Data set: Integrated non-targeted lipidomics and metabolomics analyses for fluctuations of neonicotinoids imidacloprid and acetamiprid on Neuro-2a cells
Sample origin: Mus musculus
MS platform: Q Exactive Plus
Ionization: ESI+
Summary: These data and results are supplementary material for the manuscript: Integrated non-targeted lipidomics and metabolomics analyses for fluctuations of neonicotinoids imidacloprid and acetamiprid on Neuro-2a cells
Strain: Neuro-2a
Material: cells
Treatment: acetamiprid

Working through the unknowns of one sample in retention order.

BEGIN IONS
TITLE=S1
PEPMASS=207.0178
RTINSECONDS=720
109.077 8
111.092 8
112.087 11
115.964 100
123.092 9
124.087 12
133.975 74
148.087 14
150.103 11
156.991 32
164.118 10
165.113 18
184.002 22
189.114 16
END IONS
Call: No formula scored well. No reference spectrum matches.

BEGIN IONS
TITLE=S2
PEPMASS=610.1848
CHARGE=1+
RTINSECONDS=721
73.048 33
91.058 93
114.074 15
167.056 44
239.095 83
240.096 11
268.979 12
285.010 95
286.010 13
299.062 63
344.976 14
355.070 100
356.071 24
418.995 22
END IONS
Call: Reads as siloxane background ion.

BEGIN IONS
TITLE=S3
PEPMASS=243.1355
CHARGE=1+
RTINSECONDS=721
90.977 34
106.951 38
107.967 83
134.071 20 C7H8N3+
136.087 19 C7H10N3+
158.071 21 C9H8N3+ (loss of C3H7N3)
160.087 22 C9H10N3+ (loss of C3H5N3)
161.082 39 C8H9N4+ (loss of C4H6N2)
175.098 23 C9H11N4+ (loss of C3H4N2)
200.093 19 C10H10N5+ (loss of C2H5N)
201.114 34 C11H13N4+ (loss of CH2N2)
202.109 55 C10H12N5+ (loss of C2H3N)
216.125 19 C11H14N5+ (loss of HCN)
243.138 100 precursor
END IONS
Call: The ion is C12H15N6+. This ion alone may not settle the call.

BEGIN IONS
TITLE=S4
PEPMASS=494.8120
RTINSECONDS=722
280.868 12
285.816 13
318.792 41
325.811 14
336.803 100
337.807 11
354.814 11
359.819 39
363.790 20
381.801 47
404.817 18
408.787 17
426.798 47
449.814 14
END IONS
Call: Reads as inorganic or metal-containing ion.

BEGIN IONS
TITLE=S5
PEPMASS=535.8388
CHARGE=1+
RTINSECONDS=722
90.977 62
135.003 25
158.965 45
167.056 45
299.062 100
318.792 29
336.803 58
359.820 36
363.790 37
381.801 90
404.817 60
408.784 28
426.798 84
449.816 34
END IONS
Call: Reads as inorganic or metal-containing ion.

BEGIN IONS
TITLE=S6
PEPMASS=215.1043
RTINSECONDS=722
134.072 55 C7H8N3+ (loss of C3H3N3)
146.071 34 C8H8N3+ (loss of C2H3N3)
148.087 41 C8H10N3+ (loss of C2HN3)
173.082 100 C9H9N4+ (loss of CH2N2)
174.078 46 C8H8N5+ (loss of C2H3N)
174.090 31 C9H10N4+•
174.103 32
175.098 64 C9H11N4+ (loss of CN2)
176.106 43
187.098 48
188.093 52 C9H10N5+ (loss of HCN)
189.113 46
199.098 30
215.105 99 precursor
END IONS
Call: Tentative composition C10H11N6+. The call may need more than this one scan.

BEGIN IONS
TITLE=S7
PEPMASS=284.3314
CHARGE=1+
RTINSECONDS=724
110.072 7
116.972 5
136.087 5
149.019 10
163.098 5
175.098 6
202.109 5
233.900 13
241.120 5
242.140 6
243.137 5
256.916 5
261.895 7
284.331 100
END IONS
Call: No formula scored well. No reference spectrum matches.

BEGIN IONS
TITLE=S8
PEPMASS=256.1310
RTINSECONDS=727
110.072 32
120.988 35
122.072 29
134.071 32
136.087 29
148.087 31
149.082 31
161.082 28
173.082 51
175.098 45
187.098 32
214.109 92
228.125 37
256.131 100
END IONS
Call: Low-mass fragments fit 148.087 C8H10N3+, 136.087 C7H10N3+, 134.071 C7H8N3+, 122.072 C6H8N3+. No formula scored well. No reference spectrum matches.

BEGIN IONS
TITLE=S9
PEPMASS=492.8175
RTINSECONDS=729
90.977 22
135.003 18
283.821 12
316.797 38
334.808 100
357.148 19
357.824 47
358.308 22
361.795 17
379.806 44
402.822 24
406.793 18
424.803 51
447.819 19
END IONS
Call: Reads as inorganic or metal-containing ion.

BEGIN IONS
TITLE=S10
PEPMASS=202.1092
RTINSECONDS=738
95.061 8 C5H7N2+
119.061 8 C7H7N2+ (loss of C3H5N3)
120.056 14 C6H6N3+ (loss of C4H6N2)
134.072 17 C7H8N3+ (loss of C3H4N2)
135.067 10 C6H7N4+ (loss of C4H5N)
160.087 21 C9H10N3+ (loss of CH2N2)
161.082 71 C8H9N4+ (loss of C2H3N)
162.078 10 C7H8N5+ (loss of C3H4)
162.090 25 C8H10N4+•
162.103 9 C9H12N3+ (loss of CN2)
175.098 27 C9H11N4+ (loss of HCN)
179.093 9
185.082 8 C10H9N4+ (loss of NH3)
202.109 100 precursor
END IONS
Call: The ion is C10H12N5+. This scan alone may not settle the call.

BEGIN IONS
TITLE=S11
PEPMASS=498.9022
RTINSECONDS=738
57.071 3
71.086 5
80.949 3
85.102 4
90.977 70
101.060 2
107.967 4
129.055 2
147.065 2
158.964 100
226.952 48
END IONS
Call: Likely salt cluster ion: C7H3O10F6Na6+.

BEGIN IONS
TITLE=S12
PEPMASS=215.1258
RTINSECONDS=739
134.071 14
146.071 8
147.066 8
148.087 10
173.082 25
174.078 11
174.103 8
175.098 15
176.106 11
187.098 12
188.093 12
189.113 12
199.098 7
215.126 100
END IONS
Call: Low-mass fragments fit 148.087 C8H10N3+, 134.071 C7H8N3+. No formula scored well. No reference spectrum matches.

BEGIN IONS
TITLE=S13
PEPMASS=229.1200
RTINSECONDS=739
90.977 34
146.071 22 C8H8N3+ (loss of C3H5N3)
147.067 20 C7H7N4+ (loss of C4H6N2)
148.087 28 C8H10N3+ (loss of C3H3N3)
149.082 17 C7H9N4+ (loss of C4H4N2)
160.087 18 C9H10N3+ (loss of C2H3N3)
161.082 23 C8H9N4+ (loss of C3H4N2)
187.098 58 C10H11N4+ (loss of CH2N2)
188.092 47
189.101 18
189.114 19 C10H13N4+ (loss of CN2)
201.114 19
202.109 29 C10H12N5+ (loss of HCN)
229.120 100 precursor
END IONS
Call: Tentative composition C11H13N6+. The call may need more than this one scan.

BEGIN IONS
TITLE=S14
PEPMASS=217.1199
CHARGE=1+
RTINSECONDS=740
80.949 100
90.977 36
110.072 19 C5H8N3+
133.076 18 C8H9N2+ (loss of C2H4N4)
134.071 30 C7H8N3+ (loss of C3H5N3)
136.087 24 C7H10N3+ (loss of C3H3N3)
148.087 22 C8H10N3+ (loss of C2H3N3)
149.082 19 C7H9N4+ (loss of C3H4N2)
158.071 27 C9H8N3+ (loss of CH5N3)
175.098 86 C9H11N4+ (loss of CH2N2)
176.093 26 C8H10N5+ (loss of C2H3N)
189.113 20
201.114 17
217.121 70 precursor
END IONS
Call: Ion C10H13N6+, likely [M+H]+ of C10H12N6; structure open. This scan alone may not settle the call.

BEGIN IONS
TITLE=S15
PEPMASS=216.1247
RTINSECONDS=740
80.949 83
90.977 32
134.071 27 C7H8N3+ (loss of C4H6N2)
148.087 17 C8H10N3+ (loss of C3H4N2)
149.082 16 C7H9N4+ (loss of C4H5N)
158.071 19 C9H8N3+ (loss of C2H6N2)
173.082 19 C9H9N4+ (loss of C2H5N)
174.077 18 C8H8N5+ (loss of C3H6)
174.102 17
175.098 59 C9H11N4+ (loss of C2H3N)
176.093 18 C8H10N5+ (loss of C3H4)
188.093 17 C9H10N5+ (loss of C2H4)
189.113 17 C10H13N4+ (loss of HCN)
216.125 100 precursor
END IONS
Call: Tentative composition C11H14N5+. This scan alone may not settle the call.

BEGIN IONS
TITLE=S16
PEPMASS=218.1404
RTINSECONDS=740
80.949 92
82.946 36
90.977 46
109.077 19 C6H9N2+
110.072 28 C5H8N3+
134.071 20 C7H8N3+ (loss of C4H8N2)
136.087 37 C7H10N3+ (loss of C4H6N2)
137.082 21 C6H9N4+ (loss of C5H7N)
149.082 19 C7H9N4+ (loss of C4H7N)
175.098 64 C9H11N4+ (loss of C2H5N)
176.093 34
177.114 36
201.114 23 C11H13N4+ (loss of NH3)
218.140 100 precursor
END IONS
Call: Tentative composition C11H16N5+.

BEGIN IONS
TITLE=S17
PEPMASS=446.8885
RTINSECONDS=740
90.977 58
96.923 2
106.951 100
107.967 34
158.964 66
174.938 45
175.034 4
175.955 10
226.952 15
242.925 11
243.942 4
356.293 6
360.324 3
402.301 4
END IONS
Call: Reads as inorganic or metal-containing ion.

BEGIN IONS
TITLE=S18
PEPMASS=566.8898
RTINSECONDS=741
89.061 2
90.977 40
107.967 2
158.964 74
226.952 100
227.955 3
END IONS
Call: Reads as inorganic or metal-containing ion.

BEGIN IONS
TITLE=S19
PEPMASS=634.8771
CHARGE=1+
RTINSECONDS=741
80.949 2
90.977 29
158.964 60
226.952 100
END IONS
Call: Reads as inorganic or metal-containing ion.

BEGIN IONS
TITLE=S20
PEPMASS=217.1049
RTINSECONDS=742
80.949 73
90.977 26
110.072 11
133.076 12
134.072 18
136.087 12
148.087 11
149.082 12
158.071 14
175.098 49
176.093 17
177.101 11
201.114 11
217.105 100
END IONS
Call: Low-mass fragments fit 148.087 C8H10N3+, 136.087 C7H10N3+, 134.072 C7H8N3+, 133.076 C8H9N2+. No formula scored well. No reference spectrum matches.

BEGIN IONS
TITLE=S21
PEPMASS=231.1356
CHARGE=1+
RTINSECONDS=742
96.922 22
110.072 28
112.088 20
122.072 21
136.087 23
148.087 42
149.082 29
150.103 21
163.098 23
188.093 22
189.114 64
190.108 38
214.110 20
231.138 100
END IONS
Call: Neutral losses: NH3 to 214.110. Low-mass fragments fit 150.103 C8H12N3+, 148.087 C8H10N3+, 136.087 C7H10N3+, 122.072 C6H8N3+. No formula scored well. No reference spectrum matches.

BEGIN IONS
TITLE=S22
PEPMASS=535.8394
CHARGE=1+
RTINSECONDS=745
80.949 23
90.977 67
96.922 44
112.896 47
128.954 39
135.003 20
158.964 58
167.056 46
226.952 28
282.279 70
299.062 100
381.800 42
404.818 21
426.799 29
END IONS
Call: Reads as inorganic or metal-containing ion.

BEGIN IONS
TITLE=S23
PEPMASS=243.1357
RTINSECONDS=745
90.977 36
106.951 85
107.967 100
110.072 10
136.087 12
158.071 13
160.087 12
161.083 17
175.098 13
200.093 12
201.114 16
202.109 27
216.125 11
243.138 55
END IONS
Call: Tentative composition C12H15N6+. This ion alone may not settle the call.

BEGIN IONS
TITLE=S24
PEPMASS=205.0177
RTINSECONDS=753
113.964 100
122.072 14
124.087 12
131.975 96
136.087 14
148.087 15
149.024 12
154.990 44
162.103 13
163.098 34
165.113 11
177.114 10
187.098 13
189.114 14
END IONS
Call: Likely iron adduct ion: FeC7H9N4+. This scan alone may not settle the call.

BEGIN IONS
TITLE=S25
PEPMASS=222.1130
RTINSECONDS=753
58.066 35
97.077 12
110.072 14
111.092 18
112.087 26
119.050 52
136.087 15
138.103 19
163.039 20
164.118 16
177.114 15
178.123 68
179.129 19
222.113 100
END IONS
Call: Ion C12H16NO3+, likely [M+H]+ of C12H15NO3; structure open.

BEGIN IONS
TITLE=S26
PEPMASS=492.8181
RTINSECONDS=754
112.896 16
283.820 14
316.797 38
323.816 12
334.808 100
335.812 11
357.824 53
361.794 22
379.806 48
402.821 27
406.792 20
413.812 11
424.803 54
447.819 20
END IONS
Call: Reads as inorganic or metal-containing ion.

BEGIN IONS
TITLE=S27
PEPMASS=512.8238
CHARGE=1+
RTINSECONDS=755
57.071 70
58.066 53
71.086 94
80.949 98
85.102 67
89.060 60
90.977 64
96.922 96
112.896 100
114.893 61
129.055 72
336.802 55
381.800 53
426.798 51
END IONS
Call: Low-mass fragments fit 89.060 C4H9O2+, 85.102 C6H13+, 71.086 C5H11+, 58.066 C3H8N+, 57.071 C4H9+. Often a marker: 89.060 (polyethylene glycol unit); isomers are possible. No formula scored well. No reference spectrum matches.

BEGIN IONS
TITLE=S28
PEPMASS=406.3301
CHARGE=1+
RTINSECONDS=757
57.071 54 C4H9+
71.086 44 C5H11+
85.102 29 C6H13+
86.097 100 C5H12N+
95.086 22 C7H11+
98.107 21
104.107 26 C5H14NO+
238.033 40
311.190 54
336.803 26
339.220 33
341.254 41
342.257 21
360.324 65 C22H43NNaO+ (loss of CH2O2)
END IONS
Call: Tentative composition C23H45NNaO3+. This scan alone may not settle the call.
Possible structures for C23H45NO3 [M+Na]+ (probability): 0.21 Serinolamide A, CCCCCCCCCCCCCC=CCCC(=O)N(C)C(CO)COC; 0.03 11-(dodecanoylamino)undecanoic acid, CCCCCCCCCCCC(=O)NCCCCCCCCCCC(=O)O; 0.76 not listed

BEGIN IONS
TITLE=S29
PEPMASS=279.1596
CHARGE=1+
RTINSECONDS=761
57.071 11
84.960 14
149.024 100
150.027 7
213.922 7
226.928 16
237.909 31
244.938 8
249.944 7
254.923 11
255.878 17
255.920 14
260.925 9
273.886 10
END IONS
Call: The ion is C16H23O4+. Much of the strong signal is not assigned to this ion.
